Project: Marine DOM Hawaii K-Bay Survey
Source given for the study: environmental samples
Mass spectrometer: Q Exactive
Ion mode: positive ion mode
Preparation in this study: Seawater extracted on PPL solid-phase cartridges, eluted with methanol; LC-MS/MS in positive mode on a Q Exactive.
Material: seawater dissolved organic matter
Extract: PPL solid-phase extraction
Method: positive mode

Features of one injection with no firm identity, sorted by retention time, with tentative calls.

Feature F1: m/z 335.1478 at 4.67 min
S [above 30% of base peak]: m/z 317.141 / 335.149 [C18H23O6+ (precursor)]
M [5-30%]: m/z 89.060 [C4H9O2+] / 105.070 [C8H9+] / 133.086 [C6H13O3+] / 145.101 [C11H13+] / 157.101 [C12H13+] / 164.071 / 173.096 [C12H13O+] / 183.117 [C14H15+] / 187.112 [C13H15O+] / 215.107 [C14H15O2+] / 229.122 [C15H17O2+] / 243.137 [C16H19O2+] / 267.044 / 271.132 [C17H19O3+] / 289.144 [C17H21O4+] / 290.141 / 303.132 / 317.102 / 318.135 / 318.173
What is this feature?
Ion formula probably C18H23O6+. Confidence 0.72.

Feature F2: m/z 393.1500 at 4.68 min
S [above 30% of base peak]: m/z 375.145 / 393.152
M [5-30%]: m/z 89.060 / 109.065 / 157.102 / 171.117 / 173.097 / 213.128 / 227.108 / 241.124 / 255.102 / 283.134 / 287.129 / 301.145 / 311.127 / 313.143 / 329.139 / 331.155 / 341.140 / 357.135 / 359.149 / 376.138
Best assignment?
By mass alone: 171.117 C13H15+, 157.102 C12H13+, 109.065 C7H9O+, 89.060 C4H9O2+.

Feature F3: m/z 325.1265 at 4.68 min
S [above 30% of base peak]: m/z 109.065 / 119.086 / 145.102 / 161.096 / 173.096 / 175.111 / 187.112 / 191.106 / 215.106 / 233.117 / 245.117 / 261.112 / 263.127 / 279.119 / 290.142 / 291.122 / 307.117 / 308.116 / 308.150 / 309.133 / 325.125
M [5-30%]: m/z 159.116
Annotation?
Likely calcium adduct ion: CaC13H23N3O4+. Confidence 0.70.

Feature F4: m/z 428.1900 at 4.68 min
S [above 30% of base peak]: m/z 157.101 [C12H13+] / 287.128 [C17H19O4+] / 301.143 [C18H21O4+] / 315.122 [C18H19O5+] / 329.138 [C19H21O5+] / 347.110 / 347.149 [C19H23O6+] / 365.124 [C18H21O8+] / 375.144 [C20H23O7+] / 393.158 / 411.166 [C20H27O9+]
M [5-30%]: m/z 95.049 [C6H7O+] / 215.107 [C14H15O2+] / 245.116 [C15H17O3+] / 255.102 / 273.111 / 301.106 [C17H17O5+] / 305.138 [C17H21O5+] / 319.118 [C17H19O6+] / 333.134 [C18H21O6+] / 365.160 [C19H25O7+] / 394.157
Best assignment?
C20H30NO9+; most likely C20H26O9 as [M+NH4]+. No structure assigned. Confidence 0.94.

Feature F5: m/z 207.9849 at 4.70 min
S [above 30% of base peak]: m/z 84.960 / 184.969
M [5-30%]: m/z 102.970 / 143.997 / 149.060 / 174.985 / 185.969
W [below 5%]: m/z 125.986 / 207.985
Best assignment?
Reads as inorganic or metal-containing ion. Confidence 0.80.

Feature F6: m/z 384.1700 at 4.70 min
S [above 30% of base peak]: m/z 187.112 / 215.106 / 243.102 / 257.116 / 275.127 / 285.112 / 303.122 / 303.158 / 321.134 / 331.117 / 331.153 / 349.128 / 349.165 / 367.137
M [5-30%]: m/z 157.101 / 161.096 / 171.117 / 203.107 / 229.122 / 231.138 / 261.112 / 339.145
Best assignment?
Likely calcium adduct ion: CaC18H29N2O3Na+. Confidence 0.63.

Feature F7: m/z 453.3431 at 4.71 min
S [above 30% of base peak]: m/z 100.112 [C6H14N+] / 209.165 [C12H21N2O+] / 435.333 [C24H43N4O3+] / 453.344 [C24H45N4O4+ (precursor)]
M [5-30%]: m/z 182.154 [C11H20NO+] / 210.149 [C12H20NO2+] / 211.151 / 226.192 [C12H24N3O+] / 227.106 [C15H15O2+] / 329.137 / 336.228 [C18H30N3O3+] / 337.143 / 345.134 / 355.154 / 373.167 / 391.139 / 401.161 / 417.156 / 419.133 / 419.173 / 436.335 / 447.347
What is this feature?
The ion is C24H45N4O4+. This scan alone may not settle the call. Confidence 0.96.

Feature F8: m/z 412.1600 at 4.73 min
S [above 30% of base peak]: m/z 159.117 [C12H15+] / 171.117 [C13H15+] / 177.091 [C11H13O2+] / 189.092 [C12H13O2+] / 229.123 [C15H17O2+] / 243.101 [C15H15O3+] / 245.117 [C15H17O3+] / 285.148 [C18H21O3+] / 303.122 [C17H19O5+] / 303.158 [C18H23O4+] / 313.143 / 331.117 [C18H19O6+] / 331.155 / 341.138 / 349.128 [C18H21O7+] / 349.165 / 359.111 / 359.150 / 377.118 / 377.163 / 395.129 / 395.172
Identity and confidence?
C19H26NO9+; most likely C19H22O9 as [M+NH4]+. No structure assigned. Confidence 0.85.

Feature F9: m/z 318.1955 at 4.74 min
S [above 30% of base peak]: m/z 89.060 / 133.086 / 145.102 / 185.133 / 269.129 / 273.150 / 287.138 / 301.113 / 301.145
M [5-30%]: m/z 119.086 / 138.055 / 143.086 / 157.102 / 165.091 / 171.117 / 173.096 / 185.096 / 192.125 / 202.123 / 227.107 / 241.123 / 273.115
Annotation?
By mass alone: 171.117 C13H15+, 157.102 C12H13+, 145.102 C11H13+, 143.086 C11H11+, 119.086 C9H11+, 89.060 C4H9O2+.

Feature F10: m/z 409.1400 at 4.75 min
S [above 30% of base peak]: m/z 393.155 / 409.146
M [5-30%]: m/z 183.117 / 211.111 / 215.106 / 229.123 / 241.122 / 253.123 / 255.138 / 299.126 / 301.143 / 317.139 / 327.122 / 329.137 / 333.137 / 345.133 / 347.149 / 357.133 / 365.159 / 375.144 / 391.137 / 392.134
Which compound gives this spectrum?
No annotation.

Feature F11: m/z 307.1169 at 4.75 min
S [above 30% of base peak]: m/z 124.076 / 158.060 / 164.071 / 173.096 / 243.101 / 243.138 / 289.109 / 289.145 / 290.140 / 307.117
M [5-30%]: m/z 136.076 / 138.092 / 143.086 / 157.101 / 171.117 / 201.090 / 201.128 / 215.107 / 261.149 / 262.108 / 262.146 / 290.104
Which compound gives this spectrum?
Ion formula probably C16H19O6+.

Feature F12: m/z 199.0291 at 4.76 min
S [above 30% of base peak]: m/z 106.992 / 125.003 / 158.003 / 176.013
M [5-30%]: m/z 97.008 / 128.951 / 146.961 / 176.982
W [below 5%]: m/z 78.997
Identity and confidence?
Reads as inorganic or metal-containing ion. This scan alone may not settle the call. Confidence 0.78.

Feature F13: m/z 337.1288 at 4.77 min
S [above 30% of base peak]: m/z 315.116 / 337.126 [C17H21O7+ (precursor)]
M [5-30%]: m/z 159.117 [C12H15+] / 171.117 [C13H15+] / 173.096 [C12H13O+] / 213.127 [C15H17O+] / 217.122 [C14H17O2+] / 229.122 [C15H17O2+] / 231.101 [C14H15O3+] / 231.138 [C15H19O2+] / 245.117 [C15H17O3+] / 273.112 [C16H17O4+] / 273.149 / 275.128 [C16H19O4+] / 291.123 [C16H19O5+] / 292.154 / 301.143 / 303.121 / 319.117 [C17H19O6+] / 319.155 / 320.152 / 321.133
What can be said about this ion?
Ion formula probably C17H21O7+. This scan alone may not settle the call. Confidence 0.65.

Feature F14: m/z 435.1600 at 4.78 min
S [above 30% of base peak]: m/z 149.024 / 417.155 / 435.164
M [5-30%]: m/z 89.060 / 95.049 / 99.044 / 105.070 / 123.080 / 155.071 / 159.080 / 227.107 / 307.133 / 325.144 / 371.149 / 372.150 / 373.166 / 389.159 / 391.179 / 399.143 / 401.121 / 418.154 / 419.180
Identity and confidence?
By mass alone: 155.071 C8H11O3+, 123.080 C8H11O+, 105.070 C8H9+, 99.044 C5H7O2+, 95.049 C6H7O+, 89.060 C4H9O2+.

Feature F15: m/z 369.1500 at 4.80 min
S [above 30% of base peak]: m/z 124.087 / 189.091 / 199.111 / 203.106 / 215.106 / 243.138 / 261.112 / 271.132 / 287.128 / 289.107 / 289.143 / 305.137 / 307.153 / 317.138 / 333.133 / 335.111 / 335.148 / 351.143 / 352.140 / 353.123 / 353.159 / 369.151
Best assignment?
Reads as metal adduct ion. Confidence 0.51.

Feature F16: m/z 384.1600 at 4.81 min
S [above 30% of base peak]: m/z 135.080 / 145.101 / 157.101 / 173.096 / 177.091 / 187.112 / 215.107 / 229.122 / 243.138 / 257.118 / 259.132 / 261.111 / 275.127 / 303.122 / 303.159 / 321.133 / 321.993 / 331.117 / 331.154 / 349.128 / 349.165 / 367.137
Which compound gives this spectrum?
Likely calcium adduct ion: CaC13H32N2O6S+. This scan alone may not settle the call. Confidence 0.70.

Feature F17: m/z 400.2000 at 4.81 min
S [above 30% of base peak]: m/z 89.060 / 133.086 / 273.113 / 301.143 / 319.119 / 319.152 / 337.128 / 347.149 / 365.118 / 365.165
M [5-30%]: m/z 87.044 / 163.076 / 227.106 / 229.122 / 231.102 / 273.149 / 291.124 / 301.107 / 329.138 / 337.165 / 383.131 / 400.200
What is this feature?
Precursor loses H2O + NH3 to 365.165. By mass alone: 133.086 C6H13O3+, 89.060 C4H9O2+, 87.044 C4H7O2+.

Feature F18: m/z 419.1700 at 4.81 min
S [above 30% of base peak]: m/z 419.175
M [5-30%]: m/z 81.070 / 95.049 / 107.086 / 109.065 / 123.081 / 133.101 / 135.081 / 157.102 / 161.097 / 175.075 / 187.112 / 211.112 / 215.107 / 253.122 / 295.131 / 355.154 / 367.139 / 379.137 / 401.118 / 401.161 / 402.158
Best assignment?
Precursor loses H2O to 401.161, CH2O2 + H2O to 355.154. By mass alone: 135.081 C9H11O+, 133.101 C10H13+, 123.081 C8H11O+, 109.065 C7H9O+, 107.086 C8H11+, 95.049 C6H7O+, 81.070 C6H9+.

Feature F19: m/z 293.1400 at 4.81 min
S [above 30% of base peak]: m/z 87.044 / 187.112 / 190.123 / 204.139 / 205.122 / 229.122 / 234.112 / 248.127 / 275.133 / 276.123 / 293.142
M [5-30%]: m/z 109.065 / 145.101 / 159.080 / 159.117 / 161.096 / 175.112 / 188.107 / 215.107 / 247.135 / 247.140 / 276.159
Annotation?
Precursor loses CH2O2 to 247.135. By mass alone: 159.117 C12H15+, 145.101 C11H13+, 109.065 C7H9O+, 87.044 C4H7O2+.

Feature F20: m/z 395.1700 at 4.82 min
S [above 30% of base peak]: m/z 313.143 [C19H21O4+] / 315.121 [C18H19O5+] / 315.159 [C19H23O4+] / 343.154 / 359.150 [C20H23O6+] / 360.149 / 361.128 [C19H21O7+] / 361.167 / 377.162 / 378.158 / 379.135 / 395.168 [C20H27O8+ (precursor)]
M [5-30%]: m/z 157.102 [C12H13+] / 171.117 [C13H15+] / 243.138 [C16H19O2+] / 271.132 [C17H19O3+] / 285.148 [C18H21O3+] / 287.128 [C17H19O4+] / 331.153 [C19H23O5+] / 333.133 [C18H21O6+] / 377.122 / 379.177
Best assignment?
C20H27O8+; most likely C20H26O8 as [M+H]+. No structure assigned. Confidence 0.84.

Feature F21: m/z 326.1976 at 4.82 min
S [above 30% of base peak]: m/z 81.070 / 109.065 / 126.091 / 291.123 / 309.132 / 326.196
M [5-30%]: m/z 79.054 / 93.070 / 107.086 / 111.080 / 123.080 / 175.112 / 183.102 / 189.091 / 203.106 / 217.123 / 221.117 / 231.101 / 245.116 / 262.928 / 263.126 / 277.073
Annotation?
By mass alone: 126.091 C7H12NO+, 111.080 C7H11O+, 109.065 C7H9O+, 107.086 C8H11+, 93.070 C7H9+, 81.070 C6H9+, 79.054 C6H7+.

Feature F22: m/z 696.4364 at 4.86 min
S [above 30% of base peak]: m/z 89.060 [C4H9O2+ (piece *CCOCCO)] / 133.086 [C6H13O3+ (piece *CCOCCOCCO)]
M [5-30%]: m/z 87.044 [C4H7O2+] / 177.112 [C8H17O4+ (piece *CCOCCOCCOCCO)]
W [below 5%]: m/z 131.070 [C6H11O3+]
Identity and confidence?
Likely HO-PEG15-OH, OCCOCCOCCOCCOCCOCCOCCOCCOCCOCCOCCOCCOCCOCCOCCO (C30H62O16, [M+NH4]+). Class: Organooxygen compounds. Confidence 0.89.
Possible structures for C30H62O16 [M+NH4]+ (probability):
89% HO-PEG15-OH, OCCOCCOCCOCCOCCOCCOCCOCCOCCOCCOCCOCCOCCOCCOCCO
11% not listed
